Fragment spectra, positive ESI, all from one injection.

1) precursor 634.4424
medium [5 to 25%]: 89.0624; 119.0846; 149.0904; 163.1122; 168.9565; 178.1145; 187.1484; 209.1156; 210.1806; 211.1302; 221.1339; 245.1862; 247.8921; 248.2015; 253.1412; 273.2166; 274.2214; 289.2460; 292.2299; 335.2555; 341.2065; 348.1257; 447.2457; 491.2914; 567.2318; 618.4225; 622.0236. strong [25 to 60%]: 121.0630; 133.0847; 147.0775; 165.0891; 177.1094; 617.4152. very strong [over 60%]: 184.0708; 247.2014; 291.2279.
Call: Mass differences fit NH3 to 617.4152. By mass alone: 163.1122 C11H15O+, 119.0846 C9H11+. Retention 6.8 min.

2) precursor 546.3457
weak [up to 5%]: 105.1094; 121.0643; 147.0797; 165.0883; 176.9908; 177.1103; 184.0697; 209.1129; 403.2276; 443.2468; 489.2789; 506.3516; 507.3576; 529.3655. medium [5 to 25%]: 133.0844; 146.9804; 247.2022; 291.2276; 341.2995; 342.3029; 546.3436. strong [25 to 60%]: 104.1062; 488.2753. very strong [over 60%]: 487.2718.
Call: Mass differences fit C3H9N to 487.2718. By mass alone: 104.1062 C5H14NO+. Commonly read as 104.1062 (choline), though other structures fit. Retention 6.8 min.

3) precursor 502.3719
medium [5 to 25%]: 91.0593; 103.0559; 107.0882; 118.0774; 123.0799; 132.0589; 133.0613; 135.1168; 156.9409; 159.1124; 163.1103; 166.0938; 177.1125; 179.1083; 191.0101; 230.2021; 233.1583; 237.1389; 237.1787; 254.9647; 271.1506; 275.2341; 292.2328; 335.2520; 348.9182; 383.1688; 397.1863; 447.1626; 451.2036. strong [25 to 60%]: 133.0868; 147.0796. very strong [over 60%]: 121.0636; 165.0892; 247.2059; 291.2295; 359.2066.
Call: Best ion formula, uncertain: C27H52NO7+. A better scan would help confirm this. Retention 6.9 min.

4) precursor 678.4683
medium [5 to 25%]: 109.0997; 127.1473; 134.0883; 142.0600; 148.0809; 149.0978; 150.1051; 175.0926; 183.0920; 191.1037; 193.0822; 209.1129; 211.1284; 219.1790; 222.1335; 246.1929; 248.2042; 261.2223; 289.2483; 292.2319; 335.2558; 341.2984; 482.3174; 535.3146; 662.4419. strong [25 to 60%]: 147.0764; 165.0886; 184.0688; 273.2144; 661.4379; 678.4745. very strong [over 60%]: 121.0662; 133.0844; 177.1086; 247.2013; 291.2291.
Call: By mass alone: 147.0764 C5H11N2O3+, 127.1473 C9H19+. Retention 6.7 min.

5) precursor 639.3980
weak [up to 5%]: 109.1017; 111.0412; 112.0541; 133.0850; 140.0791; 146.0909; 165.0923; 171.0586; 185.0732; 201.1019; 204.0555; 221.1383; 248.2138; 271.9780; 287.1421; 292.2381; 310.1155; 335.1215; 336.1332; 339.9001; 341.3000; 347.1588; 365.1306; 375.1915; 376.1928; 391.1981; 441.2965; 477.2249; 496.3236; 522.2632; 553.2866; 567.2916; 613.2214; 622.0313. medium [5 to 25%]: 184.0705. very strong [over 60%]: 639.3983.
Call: Best ion formula, uncertain: C30H60N2O10P+. A better scan would help confirm this. Retention 6.7 min.

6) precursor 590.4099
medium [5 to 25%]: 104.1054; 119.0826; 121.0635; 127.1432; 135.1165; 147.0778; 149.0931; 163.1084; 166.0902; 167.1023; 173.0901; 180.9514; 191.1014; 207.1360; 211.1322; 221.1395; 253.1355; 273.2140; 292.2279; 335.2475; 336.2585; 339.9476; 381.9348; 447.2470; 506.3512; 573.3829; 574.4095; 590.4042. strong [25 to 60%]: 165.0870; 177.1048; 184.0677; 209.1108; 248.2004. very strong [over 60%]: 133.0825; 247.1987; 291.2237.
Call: Mass differences fit NH3 to 573.3829. By mass alone: 135.1165 C10H15+. Retention 6.8 min.

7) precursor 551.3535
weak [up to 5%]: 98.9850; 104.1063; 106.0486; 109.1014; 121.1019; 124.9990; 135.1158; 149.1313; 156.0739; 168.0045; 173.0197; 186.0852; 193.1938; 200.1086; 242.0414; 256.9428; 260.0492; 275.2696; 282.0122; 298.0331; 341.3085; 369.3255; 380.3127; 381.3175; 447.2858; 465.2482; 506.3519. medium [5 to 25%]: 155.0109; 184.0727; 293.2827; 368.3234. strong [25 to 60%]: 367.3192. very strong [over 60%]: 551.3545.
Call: Best ion formula, uncertain: C29H52NaO8+. Another ion of the same compound would help confirm this. Retention 6.8 min.

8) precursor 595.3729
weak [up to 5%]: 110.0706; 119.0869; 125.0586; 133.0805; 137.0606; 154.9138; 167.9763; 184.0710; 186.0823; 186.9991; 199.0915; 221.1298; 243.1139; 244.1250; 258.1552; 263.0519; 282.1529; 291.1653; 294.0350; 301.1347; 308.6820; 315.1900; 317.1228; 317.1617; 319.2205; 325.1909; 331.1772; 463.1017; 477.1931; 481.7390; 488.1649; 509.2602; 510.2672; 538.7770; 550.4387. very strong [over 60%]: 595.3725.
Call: By mass alone: 137.0606 C8H9O2+, 110.0706 C5H8N3+. Commonly read as 110.0706 (histidine immonium), though other structures fit. Retention 6.7 min.

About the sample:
Organism or sample type: Homo sapiens
Mass spectrometer: maXis
Preparation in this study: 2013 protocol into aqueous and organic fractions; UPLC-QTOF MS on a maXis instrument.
Method: organic extract, maXis
Material: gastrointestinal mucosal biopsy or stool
Data set: Human dataset
